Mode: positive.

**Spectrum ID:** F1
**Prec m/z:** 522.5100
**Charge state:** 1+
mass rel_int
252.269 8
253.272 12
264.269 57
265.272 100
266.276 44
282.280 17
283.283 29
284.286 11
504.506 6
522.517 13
Likely inorganic or metal-containing ion. A better scan would help confirm this. RT 3397 s.

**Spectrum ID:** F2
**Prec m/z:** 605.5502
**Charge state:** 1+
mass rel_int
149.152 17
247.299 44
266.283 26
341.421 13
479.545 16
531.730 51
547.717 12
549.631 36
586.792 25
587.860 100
Ion formula C39H73O4+; adduct and structure open. A better scan would help confirm this. RT 3406 s.

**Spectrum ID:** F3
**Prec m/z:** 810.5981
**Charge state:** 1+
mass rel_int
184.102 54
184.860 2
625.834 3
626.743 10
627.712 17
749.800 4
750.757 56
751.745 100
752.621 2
Tentative composition C46H85NO8P+. Some main peaks are unassigned, so the spectrum may be mixed. RT 3409 s.

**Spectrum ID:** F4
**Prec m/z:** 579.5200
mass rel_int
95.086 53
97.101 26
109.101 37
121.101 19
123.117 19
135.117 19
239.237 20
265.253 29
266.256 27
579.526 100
By mass alone: 135.117 C10H15+, 123.117 C9H15+, 121.101 C9H13+, 109.101 C8H13+, 97.101 C7H13+, 95.086 C7H11+. RT 3411 s.

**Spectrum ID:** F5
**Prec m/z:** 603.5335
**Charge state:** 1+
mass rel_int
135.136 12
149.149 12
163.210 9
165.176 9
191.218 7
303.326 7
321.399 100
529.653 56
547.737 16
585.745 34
Ion formula C39H71O4+; adduct and structure open. A better scan would help confirm this. RT 3415 s.

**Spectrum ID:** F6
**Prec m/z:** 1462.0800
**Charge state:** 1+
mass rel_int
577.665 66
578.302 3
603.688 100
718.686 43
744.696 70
Tentative composition C78H156N2NaO16P2+. This ion alone may not settle the call. Some main peaks are unassigned, so the spectrum may be mixed. RT 3420 s.

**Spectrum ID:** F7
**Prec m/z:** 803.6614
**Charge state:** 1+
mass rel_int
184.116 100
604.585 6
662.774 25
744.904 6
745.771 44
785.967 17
Tentative composition C45H92N2O7P+. A better scan would help confirm this. Some main peaks are unassigned, so the spectrum may be mixed. RT 3433 s.

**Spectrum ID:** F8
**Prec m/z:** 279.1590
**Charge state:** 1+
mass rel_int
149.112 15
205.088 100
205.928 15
C16H23O4+; most likely C16H22O4 as [M+H]+. No structure assigned. RT 3433 s.
Annotated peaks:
205.088: C12H13O3+ (loss of C4H10O)

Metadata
Sample origin: Homo sapiens
Instrument: LTQ Orbitrap Velos
Sample: treatment: icMERS-CoV infection; time: 48 h; method: lipidomics LC-MS/MS positive mode, HSS T3 column, LTQ Orbitrap Velos; material: primary human airway epithelial cells
Dataset: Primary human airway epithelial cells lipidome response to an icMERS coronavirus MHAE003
